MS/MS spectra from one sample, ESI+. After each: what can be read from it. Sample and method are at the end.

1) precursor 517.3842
145.1008/57 "C11H13+";
149.0987/60;
232.9455/71;
233.1124/272;
234.1165/59;
235.1342/150;
260.1332/56;
261.1446/999 "C14H22NaO3+";
262.1607/64;
517.3806/486
Assignment: C30H54NaO5+; most likely C30H54O5 as [M+Na]+. No structure assigned. This scan alone may not settle the call. It comes off at 591 s.

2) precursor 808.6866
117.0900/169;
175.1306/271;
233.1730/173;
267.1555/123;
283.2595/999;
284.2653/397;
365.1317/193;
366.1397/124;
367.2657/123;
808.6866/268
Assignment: Best ion formula, uncertain: C45H94NO10+. This scan alone may not settle the call. Much of the strong signal is not assigned to this ion. It comes off at 596 s.

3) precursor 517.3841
108.1008/63;
111.0785/52 "C5H12NaO+";
137.1325/63 "C10H17+";
195.1405/55;
233.1140/75 "C12H18NaO3+";
235.1300/241 "C12H20NaO3+";
261.1468/999 "C16H21O3+";
262.1468/82;
515.3595/156;
517.3836/225 "C30H54NaO5+ precursor"
Assignment: C30H54NaO5+; most likely C30H54O5 as [M+Na]+. No structure assigned. This scan alone may not settle the call. It comes off at 597 s.

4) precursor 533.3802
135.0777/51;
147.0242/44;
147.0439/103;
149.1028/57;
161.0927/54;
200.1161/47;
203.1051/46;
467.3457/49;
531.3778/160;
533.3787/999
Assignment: Best ion formula, uncertain: C30H54NaO6+. This ion alone may not settle the call. It comes off at 597 s.

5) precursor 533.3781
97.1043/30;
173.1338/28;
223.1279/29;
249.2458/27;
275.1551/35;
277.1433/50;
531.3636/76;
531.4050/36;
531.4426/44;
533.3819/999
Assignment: Best ion formula, uncertain: C30H54NaO6+. This ion alone may not settle the call. It comes off at 598 s.

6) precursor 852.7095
283.2625/999 "C18H35O2+";
284.2630/147;
439.2814/53 "C28H39O4+";
501.3151/60;
505.3461/60;
519.3187/60;
671.6079/57 "C48H79O+";
849.5415/61;
850.6048/55;
852.7074/217 "C54H94NO6+ precursor"
Assignment: Best ion formula, uncertain: C54H94NO6+. It comes off at 600 s.

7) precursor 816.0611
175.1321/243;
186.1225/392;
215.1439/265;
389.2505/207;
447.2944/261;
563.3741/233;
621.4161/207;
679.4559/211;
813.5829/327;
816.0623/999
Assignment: No confident match or formula. It comes off at 604 s.

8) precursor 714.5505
227.1272/342 "C12H19O4+";
250.2485/162;
262.2521/999 "C18H32N+";
263.2545/363;
272.2593/119;
280.2572/124;
397.2274/168;
415.2300/297 "C21H35O8+";
511.4100/228;
516.4753/232 "C34H62NO2+"
Assignment: Likely the lipid HexCer 34:2;O3 (C40H75NO9, [M+H]+). It comes off at 604 s.

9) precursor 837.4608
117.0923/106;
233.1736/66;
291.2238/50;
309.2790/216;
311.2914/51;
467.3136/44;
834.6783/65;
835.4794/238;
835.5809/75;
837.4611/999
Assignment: Not annotated. It comes off at 608 s.

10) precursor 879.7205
309.2377/144 "C17H34NaO3+";
309.2779/999 "C20H37O2+";
310.2787/223;
433.3395/119;
451.3546/719;
452.3633/360;
469.3654/513;
470.3580/199;
471.3002/155;
877.6670/389
Assignment: Best ion formula, uncertain: C58H96NaO4+. This scan alone may not settle the call. It comes off at 608 s.

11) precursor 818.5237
355.0278/999 "C14H11O11+";
356.0312/158;
411.0897/298 "C18H19O11+";
467.1526/67;
485.1666/101;
541.2244/130;
597.2909/63;
815.5580/125;
816.0630/183;
816.5625/99
Assignment: Best ion formula, uncertain: C42H76NO14+. This ion alone may not settle the call. It comes off at 609 s.

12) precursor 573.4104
317.1707/999 "C17H26NaO4+";
318.1789/145 "C17H27NaO4+•";
319.1878/80;
365.1417/34;
571.3924/43;
571.4575/46;
573.4118/120 "C33H58NaO6+ precursor"
Assignment: C33H58NaO6+; most likely C33H58O6 as [M+Na]+. No structure assigned. It comes off at 610 s.

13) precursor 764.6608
135.1177/54;
184.0708/135;
260.2366/55 "C18H30N+";
271.2619/57 "C17H35O2+";
283.2624/999 "C18H35O2+";
284.2661/228;
337.1061/243;
338.1072/83;
449.3491/64;
764.6689/58
Assignment: Best ion formula, uncertain: C43H90NO9+. This scan alone may not settle the call. It comes off at 614 s.
Chance of each structure for C43H86O9 [M+NH4]+: CCCCCCCCCCCCCCCC(=O)OCCOCCOCCOCCOCCOCCOCCOCCCCCCCCCCCCC, p=34% | not listed, p=66%

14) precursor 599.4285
173.1319/120 "C13H17+";
317.1346/103 "C16H22NaO5+";
317.1721/999 "C17H26NaO4+";
318.1648/120;
319.1842/120;
320.1826/120;
344.2060/138;
597.4066/140;
597.4655/129;
599.4345/189
Assignment: Best ion formula, uncertain: C35H60NaO6+. This scan alone may not settle the call. It comes off at 615 s.

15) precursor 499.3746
105.0746/107;
109.0634/92;
109.1011/85 "C8H13+";
117.0803/80;
215.1073/109;
243.1367/999 "C16H19O2+";
244.1393/147;
357.2634/76;
497.4152/171;
499.3770/217 "C30H52NaO4+ precursor"
Assignment: Best ion formula, uncertain: C30H52NaO4+. This scan alone may not settle the call. It comes off at 616 s.

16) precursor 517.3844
159.1173/39;
233.1134/999 "C12H18NaO3+";
234.1154/125;
235.1287/164 "C12H20NaO3+";
261.1460/44 "C14H22NaO3+";
515.3588/33;
517.3917/209
Assignment: Best ion formula, uncertain: C30H54NaO5+. This ion alone may not settle the call. It comes off at 619 s.

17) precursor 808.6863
133.0876/43;
271.2620/39;
283.2614/999 "C18H35O2+";
284.2648/188;
805.5927/51;
808.6865/128 "C45H94NO10+ precursor"
Assignment: Best ion formula, uncertain: C45H94NO10+. It comes off at 619 s.
Chance of each structure for C45H90O10 [M+NH4]+: CCCCCCCCCCCCCCCC(=O)OCCOCCOCCOCCOCCOCCOCCOCCOCCCCCCCCCCCCC, p=48% | not listed, p=52%

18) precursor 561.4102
255.2308/89 "C16H31O2+";
277.1391/55 "C14H22NaO4+";
304.1888/54;
305.1709/999 "C16H26NaO4+";
306.1769/168;
542.4881/56;
559.3915/111;
559.4379/74;
559.5130/67;
561.4117/432 "C32H58NaO6+ precursor"
Assignment: Best ion formula, uncertain: C32H58NaO6+. It comes off at 620 s.

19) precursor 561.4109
87.0441/76 "C4H7O2+";
121.1026/80;
255.2279/72;
255.2504/77;
277.1397/68 "C14H22NaO4+";
303.1866/88;
305.1718/999 "C16H26NaO4+";
306.1781/86;
559.4091/137;
561.4102/625 "C32H58NaO6+ precursor"
Assignment: Best ion formula, uncertain: C32H58NaO6+. It comes off at 621 s.

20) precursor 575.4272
317.1748/75;
319.1870/999 "C17H28NaO4+";
320.1899/129;
337.1064/38;
573.4037/41;
575.4258/236 "C33H60NaO6+ precursor"
Assignment: Best ion formula, uncertain: C33H60NaO6+. It comes off at 622 s.

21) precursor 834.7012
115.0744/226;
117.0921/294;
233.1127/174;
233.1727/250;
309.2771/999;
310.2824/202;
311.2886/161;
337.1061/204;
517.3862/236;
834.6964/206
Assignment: No confident match or formula. It comes off at 622 s.

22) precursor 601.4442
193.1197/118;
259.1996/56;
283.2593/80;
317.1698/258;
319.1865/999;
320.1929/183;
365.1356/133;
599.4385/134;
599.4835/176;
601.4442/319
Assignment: Best ion formula, uncertain: C37H61O6+. This scan alone may not settle the call. Much of the strong signal is not assigned to this ion. It comes off at 625 s.

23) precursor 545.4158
113.1317/65 "C8H17+";
138.0286/64;
139.1148/56;
207.0994/53 "C10H16NaO3+";
259.1258/80;
261.1444/999 "C14H22NaO3+";
262.1462/134;
283.2624/96 "C18H35O2+";
288.1618/108;
543.3871/100
Assignment: C32H58NaO5+; most likely C32H58O5 as [M+Na]+. No structure assigned. This scan alone may not settle the call. It comes off at 626 s.

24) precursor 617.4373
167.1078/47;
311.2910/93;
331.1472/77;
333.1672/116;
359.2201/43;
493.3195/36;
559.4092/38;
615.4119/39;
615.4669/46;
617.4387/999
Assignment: Best ion formula, uncertain: C35H62NaO7+. This ion alone may not settle the call. It comes off at 627 s.

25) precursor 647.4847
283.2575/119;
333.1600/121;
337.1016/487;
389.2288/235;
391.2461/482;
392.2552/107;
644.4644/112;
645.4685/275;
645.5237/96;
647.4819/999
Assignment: Not annotated. It comes off at 628 s.

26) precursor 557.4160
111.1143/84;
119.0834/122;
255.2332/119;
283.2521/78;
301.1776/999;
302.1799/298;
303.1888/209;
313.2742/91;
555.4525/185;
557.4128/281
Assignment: No confident match or formula. It comes off at 628 s.

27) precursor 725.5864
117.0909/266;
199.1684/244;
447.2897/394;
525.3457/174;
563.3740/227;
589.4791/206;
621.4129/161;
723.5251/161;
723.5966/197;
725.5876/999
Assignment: By mass alone: 117.0909 C6H13O2+. It comes off at 628 s.

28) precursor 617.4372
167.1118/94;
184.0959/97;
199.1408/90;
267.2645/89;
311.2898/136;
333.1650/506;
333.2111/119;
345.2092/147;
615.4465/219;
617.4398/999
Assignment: Best ion formula, uncertain: C35H62NaO7+. This ion alone may not settle the call. It comes off at 629 s.

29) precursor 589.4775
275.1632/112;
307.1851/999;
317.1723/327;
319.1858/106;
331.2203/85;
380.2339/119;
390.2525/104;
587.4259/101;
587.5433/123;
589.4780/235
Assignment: Unassigned. It comes off at 632 s.

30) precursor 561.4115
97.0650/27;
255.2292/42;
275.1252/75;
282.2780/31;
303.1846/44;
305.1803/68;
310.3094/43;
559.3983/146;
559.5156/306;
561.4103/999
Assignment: Best ion formula, uncertain: C34H57O6+. This scan alone may not settle the call. It comes off at 636 s.

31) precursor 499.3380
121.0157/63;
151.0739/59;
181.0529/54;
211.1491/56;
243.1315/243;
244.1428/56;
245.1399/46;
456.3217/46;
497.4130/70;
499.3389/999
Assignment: Best ion formula, uncertain: C29H48NaO5+. This ion alone may not settle the call. It comes off at 642 s.

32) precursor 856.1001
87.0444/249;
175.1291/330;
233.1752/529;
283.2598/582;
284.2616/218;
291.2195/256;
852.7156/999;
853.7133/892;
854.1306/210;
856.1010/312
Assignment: By mass alone: 87.0444 C4H7O2+. It comes off at 642 s.

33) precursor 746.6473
133.0853/99;
184.0754/80 "C12H10NO+";
283.1725/54;
309.2773/999 "C20H37O2+";
310.2823/244;
311.2949/223 "C20H39O2+";
453.2985/57;
463.3051/59;
743.5519/170;
744.5449/64
Assignment: Best ion formula, uncertain: C43H88NO8+. This ion alone may not settle the call. It comes off at 642 s.

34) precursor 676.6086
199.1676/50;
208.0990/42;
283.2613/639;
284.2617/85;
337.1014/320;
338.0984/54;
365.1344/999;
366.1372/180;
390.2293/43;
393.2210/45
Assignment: Best ion formula, uncertain: C39H82NO7+. It comes off at 643 s.

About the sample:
Organism or sample type: Homo sapiens
MS platform: maXis
Study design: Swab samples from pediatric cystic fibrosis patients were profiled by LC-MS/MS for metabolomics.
Method: maXis LC-MS/MS
Clinical group: pediatric cystic fibrosis
Title: Pediatric CF samples
MassIVE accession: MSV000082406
